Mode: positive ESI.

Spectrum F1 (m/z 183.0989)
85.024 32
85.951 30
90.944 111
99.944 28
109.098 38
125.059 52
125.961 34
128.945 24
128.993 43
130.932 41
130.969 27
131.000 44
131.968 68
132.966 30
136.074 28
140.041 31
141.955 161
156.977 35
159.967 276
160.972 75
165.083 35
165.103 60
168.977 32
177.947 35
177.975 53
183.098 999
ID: Likely inorganic or metal-containing ion. This scan alone may not settle the call. RT = 1.4 min

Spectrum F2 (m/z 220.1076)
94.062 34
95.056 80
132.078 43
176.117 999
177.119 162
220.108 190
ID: Ion formula probably C11H14N3O2+. This spectrum alone may not be enough to confirm it. RT = 0.7 min

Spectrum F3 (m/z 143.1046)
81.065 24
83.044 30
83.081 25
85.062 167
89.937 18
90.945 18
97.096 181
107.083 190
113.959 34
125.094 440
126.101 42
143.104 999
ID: Ion formula probably C6H16NaO2+. This ion alone may not settle the call. RT = 1.5 min

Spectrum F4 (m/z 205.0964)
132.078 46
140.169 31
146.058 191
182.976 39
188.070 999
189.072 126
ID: [M+H]+ of C11H12N2O2, probably Tryptophan, NC(Cc1c[nH]c2ccccc12)C(=O)O. Likely class: Indoles and derivatives. This scan alone may not settle the call. RT = 1.4 min.
Possible structures for C11H12N2O2 [M+H]+ (probability): Tryptophan, NC(Cc1c[nH]c2ccccc12)C(=O)O (0.72); something else (0.28)

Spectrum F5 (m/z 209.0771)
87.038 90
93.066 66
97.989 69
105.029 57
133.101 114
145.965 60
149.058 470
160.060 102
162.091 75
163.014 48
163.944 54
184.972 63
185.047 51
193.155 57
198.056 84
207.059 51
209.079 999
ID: Ion formula probably C9H14NaO4+. This scan alone may not settle the call. RT = 1.2 min

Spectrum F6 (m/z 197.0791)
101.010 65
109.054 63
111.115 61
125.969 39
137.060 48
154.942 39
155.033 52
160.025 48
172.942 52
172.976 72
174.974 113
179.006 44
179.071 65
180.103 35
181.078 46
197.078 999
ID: Ion formula probably C10H13O4+. May be an in-source fragment. RT = 0.8 min

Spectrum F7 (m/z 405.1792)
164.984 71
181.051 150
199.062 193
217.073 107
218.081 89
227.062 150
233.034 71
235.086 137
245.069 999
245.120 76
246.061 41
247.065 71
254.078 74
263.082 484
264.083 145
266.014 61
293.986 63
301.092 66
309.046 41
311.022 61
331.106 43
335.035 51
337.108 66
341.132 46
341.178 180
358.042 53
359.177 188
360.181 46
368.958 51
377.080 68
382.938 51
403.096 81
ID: Ion formula probably C24H25N2O4+. This scan alone may not settle the call. RT = 1.5 min

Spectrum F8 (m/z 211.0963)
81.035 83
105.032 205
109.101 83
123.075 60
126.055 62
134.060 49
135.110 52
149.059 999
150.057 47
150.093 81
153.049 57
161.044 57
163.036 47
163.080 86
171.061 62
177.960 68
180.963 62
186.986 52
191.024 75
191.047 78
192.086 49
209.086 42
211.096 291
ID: Tentatively 2-(2-Hydroxyethoxy)ethyl benzoate, O=C(OCCOCCO)c1ccccc1 (C11H14O4, [M+H]+). RT = 0.5 min.
Possible structures for C11H14O4 [M+H]+ (probability): 2-(2-Hydroxyethoxy)ethyl benzoate, O=C(OCCOCCO)c1ccccc1 (0.66); something else (0.34)

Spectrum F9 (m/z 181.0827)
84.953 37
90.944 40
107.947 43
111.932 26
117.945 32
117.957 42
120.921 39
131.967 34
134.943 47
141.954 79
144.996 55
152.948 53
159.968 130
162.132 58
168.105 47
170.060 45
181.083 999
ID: Likely inorganic or metal-containing ion. This scan alone may not settle the call. RT = 1.7 min

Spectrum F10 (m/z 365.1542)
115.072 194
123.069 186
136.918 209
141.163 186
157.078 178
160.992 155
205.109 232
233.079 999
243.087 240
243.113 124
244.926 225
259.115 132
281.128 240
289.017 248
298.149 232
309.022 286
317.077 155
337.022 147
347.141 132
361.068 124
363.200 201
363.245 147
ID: Losses from the precursor: H2O to 347.141. Fragments with one fitting formula: 141.163 C10H21+. RT = 1.0 min

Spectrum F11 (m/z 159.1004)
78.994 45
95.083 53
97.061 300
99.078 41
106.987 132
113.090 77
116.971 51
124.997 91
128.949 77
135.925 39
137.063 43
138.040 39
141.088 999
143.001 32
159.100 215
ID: Ion formula probably C8H15O3+. This scan alone may not settle the call. RT = 1.8 min

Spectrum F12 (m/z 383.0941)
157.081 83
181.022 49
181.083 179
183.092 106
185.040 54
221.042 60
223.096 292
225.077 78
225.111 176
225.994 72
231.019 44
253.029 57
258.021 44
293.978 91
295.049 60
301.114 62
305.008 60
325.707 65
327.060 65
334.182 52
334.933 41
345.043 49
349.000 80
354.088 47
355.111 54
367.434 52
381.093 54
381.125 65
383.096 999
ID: Ion formula probably C15H20NaO10+. This scan alone may not settle the call. RT = 1.8 min

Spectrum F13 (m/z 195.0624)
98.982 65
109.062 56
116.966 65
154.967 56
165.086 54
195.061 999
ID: Ion formula probably C8H12NaO4+. RT = 1.9 min

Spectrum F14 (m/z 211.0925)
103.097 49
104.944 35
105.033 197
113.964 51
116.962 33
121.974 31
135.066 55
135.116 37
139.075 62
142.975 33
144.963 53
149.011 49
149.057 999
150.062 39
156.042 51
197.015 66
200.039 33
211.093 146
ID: Ion formula probably C9H16NaO4+. This scan alone may not settle the call. RT = 0.5 min

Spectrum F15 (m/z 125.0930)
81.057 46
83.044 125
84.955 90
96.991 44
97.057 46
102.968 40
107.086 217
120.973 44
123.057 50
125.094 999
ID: Ion formula probably C6H14NaO+. This scan alone may not settle the call. RT = 1.5 min

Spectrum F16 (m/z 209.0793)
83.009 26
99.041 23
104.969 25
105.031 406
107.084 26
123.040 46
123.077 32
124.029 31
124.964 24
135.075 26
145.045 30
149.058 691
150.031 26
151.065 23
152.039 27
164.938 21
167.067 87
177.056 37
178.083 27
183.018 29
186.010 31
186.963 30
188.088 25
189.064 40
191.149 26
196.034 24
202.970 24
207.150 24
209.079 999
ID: Ion formula probably C9H14NaO4+. This scan alone may not settle the call. RT = 1.8 min

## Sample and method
Source: Homo sapiens
Instrument: maXis
Material: skin
Clinical group: healthy
Data set: DrugMetabolism
